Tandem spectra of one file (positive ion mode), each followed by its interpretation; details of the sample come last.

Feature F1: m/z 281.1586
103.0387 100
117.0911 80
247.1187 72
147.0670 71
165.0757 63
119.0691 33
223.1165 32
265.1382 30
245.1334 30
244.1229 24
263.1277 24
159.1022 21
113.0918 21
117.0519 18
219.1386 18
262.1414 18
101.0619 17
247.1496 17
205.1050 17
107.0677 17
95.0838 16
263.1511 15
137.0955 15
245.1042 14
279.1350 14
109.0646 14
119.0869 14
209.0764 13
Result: The ion is C12H25O7+. This ion alone may not settle the call. Retention time: 150 s.

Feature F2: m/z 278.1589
243.1233 100 C12H19O5+ loss of H2O + NH3
261.1325 30 C12H21O6+ loss of NH3
123.0791 25 C8H11O+
141.0909 18 C8H13O2+
151.0754 12 C9H11O2+
207.1389 11
159.1014 11 C8H15O3+
244.1270 11
262.1377 10
241.1406 10
243.1584 9
278.1607 9 precursor
120.0789 9
259.1553 8
187.0943 8
225.1475 8
95.0844 7 C7H11+
244.1606 7
169.0883 5
223.1327 4
127.0768 4
242.1503 4
261.0648 4
124.0862 3
260.1720 3
97.0646 3
Result: C12H24NO6+; most likely C12H20O6 as [M+NH4]+. No structure assigned. Confidence 0.89. Retention time: 151 s.

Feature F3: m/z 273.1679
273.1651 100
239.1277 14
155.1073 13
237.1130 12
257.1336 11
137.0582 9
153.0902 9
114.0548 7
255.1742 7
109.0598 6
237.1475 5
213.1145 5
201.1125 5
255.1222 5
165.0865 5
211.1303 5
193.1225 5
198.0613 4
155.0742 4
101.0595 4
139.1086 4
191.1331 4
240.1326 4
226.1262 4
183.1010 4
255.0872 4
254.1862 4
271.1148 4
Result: Precursor loses 2 H2O to 237.1475. Retention time: 153 s.

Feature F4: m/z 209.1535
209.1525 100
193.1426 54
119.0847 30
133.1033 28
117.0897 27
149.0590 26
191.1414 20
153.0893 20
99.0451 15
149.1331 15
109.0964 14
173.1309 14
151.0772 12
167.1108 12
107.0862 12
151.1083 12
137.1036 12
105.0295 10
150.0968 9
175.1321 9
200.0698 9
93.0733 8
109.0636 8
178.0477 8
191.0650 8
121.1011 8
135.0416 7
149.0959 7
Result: The ion is C13H21O2+. Retention time: 154 s.

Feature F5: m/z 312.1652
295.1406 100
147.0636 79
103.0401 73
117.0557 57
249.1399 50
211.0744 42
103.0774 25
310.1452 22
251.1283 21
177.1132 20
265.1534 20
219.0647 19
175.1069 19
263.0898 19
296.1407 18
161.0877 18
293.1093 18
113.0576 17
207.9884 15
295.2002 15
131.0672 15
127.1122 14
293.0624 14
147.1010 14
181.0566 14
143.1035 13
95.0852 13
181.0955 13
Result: Ion formula probably C12H26NO8+. A better scan would help confirm this. Retention time: 154 s.

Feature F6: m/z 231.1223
231.1228 100 precursor
213.1106 23 C11H17O4+ loss of H2O
175.0963 20 C8H15O4+ loss of C3H4O
157.0847 9 C8H13O3+ loss of C3H6O2
111.0809 8 C7H11O+
215.1296 5
184.1676 4
167.1094 4
83.0853 3 C6H11+
139.0775 3
99.0793 2 C6H11O+
221.1409 2
221.9648 2
212.1397 2
107.0845 2 C8H11+
197.1151 2
115.0737 2
155.1115 2
141.0871 2
149.0951 2 C10H13O+ loss of CH6O4
141.0555 2 C7H9O3+ loss of C4H10O2
135.0998 2
95.0831 2
103.0519 2
139.0181 2
177.0919 1 C11H13O2+ loss of 3 H2O
91.0564 1
193.0481 1
Result: Ion formula probably C11H19O5+. Confidence 0.86. Retention time: 155 s.

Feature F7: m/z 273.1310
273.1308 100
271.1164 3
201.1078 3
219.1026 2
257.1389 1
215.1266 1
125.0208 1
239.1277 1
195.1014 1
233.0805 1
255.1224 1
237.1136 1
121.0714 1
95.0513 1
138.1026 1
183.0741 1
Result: The ion is C11H22NaO6+. This ion alone may not settle the call. Retention time: 156 s.

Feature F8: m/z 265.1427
265.1432 100 precursor
231.1233 25
193.0847 20 C11H13O3+ loss of C4H8O
213.1106 16 C11H17O4+ loss of C4H4
247.1316 9 C15H19O3+ loss of H2O
175.0747 9 C11H11O2+ loss of C4H10O2
249.1103 7 C14H17O4+ loss of CH4
191.0694 6 C11H11O3+ loss of C4H10O
187.1071 6
111.0457 6
133.0654 5 C9H9O+
147.0767 5
175.0949 5
211.1131 5 C15H15O+ loss of 3 H2O
159.1168 4 C12H15+
117.0581 4
159.0782 4
217.1248 4
167.1047 4
145.1005 3 C11H13+
201.1250 3
173.0941 3
229.1254 2
131.0727 2
172.0862 2
173.1326 2 C13H17+ loss of C2H4O4
163.0721 2
176.0792 2
Result: C15H21O4+; most likely C15H20O4 as [M+H]+. No structure assigned. Confidence 0.71. Retention time: 156 s.
Ranked candidates for C15H20O4 [M+H]+: Coronopilin, C=C1C(=O)OC2C1CCC(C)C1(O)CCC(=O)C21C: 10% | something else: 90%

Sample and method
MS platform: maXis
Study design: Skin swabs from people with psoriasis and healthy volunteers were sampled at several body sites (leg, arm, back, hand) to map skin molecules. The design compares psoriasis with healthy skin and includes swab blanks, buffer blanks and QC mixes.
Run type: blank
Dataset: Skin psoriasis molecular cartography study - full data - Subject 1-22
